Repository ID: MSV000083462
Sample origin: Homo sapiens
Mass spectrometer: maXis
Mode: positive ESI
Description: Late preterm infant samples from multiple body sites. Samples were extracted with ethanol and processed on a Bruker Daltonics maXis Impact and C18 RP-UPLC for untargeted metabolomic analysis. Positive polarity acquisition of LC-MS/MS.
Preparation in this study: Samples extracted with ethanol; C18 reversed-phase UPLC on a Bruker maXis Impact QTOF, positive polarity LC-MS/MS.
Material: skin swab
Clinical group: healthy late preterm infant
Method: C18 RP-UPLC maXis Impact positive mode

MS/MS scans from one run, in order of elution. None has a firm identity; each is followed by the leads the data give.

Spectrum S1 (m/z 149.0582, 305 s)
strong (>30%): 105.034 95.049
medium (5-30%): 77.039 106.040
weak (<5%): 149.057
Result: Composition C9H9O2+; not identified further. A better scan would help confirm this. Confidence 0.94.
Candidates, with the chance of each: 2-Hydroxyethyl benzoate, O=C(OCCO)c1ccccc1 as [M+H-H2O]+: 19%; Vinyl benzoate, C=COC(=O)c1ccccc1 as [M+H]+: 13%; other: 68%
Peaks: 77.039 C6H5+; 95.049 C6H7O+; 105.034 C7H5O+

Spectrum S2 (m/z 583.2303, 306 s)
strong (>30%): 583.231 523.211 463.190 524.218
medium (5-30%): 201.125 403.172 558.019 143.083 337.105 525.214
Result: C26H40NaO13+; most likely C26H40O13 as [M+Na]+. No structure assigned. Confidence 0.70.
Peaks: 201.125 C12H18NaO+; 403.172 C20H28NaO7+; 463.190 C22H32NaO9+; 523.211 C24H36NaO11+; 583.231 C26H40NaO13+ precursor

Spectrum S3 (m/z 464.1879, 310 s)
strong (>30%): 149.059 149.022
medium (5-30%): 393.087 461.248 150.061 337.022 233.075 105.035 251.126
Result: Best ion formula, uncertain: C23H30NO9+. A better scan would help confirm this.

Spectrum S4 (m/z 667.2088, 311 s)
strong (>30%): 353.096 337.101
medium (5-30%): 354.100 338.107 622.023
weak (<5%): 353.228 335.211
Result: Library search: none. Tentative formulas, best first: C27H39O19+ (score 0.41, explains 89%).

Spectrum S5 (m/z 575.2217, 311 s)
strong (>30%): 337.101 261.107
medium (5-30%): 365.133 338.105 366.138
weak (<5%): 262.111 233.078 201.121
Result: Best ion formula, uncertain: C31H36NaO9+. A better scan would help confirm this. Some main peaks are unassigned, so the spectrum may be mixed.

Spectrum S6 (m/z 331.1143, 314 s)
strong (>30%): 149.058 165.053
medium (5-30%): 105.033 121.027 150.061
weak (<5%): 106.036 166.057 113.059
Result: C18H19O6+; most likely C18H18O6 as [M+H]+. No structure assigned. Class: Benzene and substituted derivatives. Confidence 0.77.
Candidates for C18H18O6 [M+H]+, with the chance of each: O=C(OCCOCCOC(=O)c1ccc(O)cc1)c1ccccc1 (in silico): 16%; O=C(OCCOCCOC(=O)c1ccccc1O)c1ccccc1 (in silico): 3%; other: 81%
Peaks: 105.033 C7H5O+; 149.058 C9H9O2+; 165.053 C9H9O3+

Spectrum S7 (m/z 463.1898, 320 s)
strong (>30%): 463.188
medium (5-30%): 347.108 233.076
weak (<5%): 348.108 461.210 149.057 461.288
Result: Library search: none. Tentative formulas, best first: C19H31N2O11+ (score 0.09, explains 74%).

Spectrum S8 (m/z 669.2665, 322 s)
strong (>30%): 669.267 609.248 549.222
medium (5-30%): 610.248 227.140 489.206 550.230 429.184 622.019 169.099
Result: Best ion formula, uncertain: C30H46NaO15+. A better scan would help confirm this. Confidence 0.71.
Peaks: 227.140 C14H20NaO+; 429.184 C22H30NaO7+; 489.206 C24H34NaO9+; 609.248 C28H42NaO13+; 669.267 C30H46NaO15+ precursor

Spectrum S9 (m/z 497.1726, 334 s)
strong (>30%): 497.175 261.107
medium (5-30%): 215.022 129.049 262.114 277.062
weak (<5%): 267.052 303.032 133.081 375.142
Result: Best ion formula, uncertain: C25H30NaO9+. A better scan would help confirm this.

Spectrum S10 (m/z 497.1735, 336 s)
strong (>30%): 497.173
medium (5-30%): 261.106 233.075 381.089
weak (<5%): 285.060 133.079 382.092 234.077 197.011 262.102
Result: Best ion formula, uncertain: C25H30NaO9+. A better scan would help confirm this.

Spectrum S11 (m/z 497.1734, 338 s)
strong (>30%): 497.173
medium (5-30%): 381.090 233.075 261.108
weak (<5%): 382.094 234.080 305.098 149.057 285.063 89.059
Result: Best ion formula, uncertain: C25H30NaO9+. A better scan would help confirm this.

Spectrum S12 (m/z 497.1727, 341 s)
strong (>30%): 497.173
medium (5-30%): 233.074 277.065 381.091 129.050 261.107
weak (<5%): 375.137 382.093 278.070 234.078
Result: Best ion formula, uncertain: C25H30NaO9+. A better scan would help confirm this.

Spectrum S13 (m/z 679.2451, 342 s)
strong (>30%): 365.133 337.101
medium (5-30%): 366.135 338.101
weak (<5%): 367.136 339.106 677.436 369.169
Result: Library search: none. Tentative formulas, best first: C29H43O18+ (score 0.39, explains 92%).

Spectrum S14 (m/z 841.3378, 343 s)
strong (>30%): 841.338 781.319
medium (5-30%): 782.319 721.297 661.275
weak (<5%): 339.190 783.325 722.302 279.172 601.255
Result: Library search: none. No confident formula. Neutral losses: C2H4O2 to 781.319, C6H12O6 to 661.275.

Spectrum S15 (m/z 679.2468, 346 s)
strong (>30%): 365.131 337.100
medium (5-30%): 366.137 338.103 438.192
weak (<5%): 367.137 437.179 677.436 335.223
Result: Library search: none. Tentative formulas, best first: C29H43O18+ (score 0.35, explains 92%).
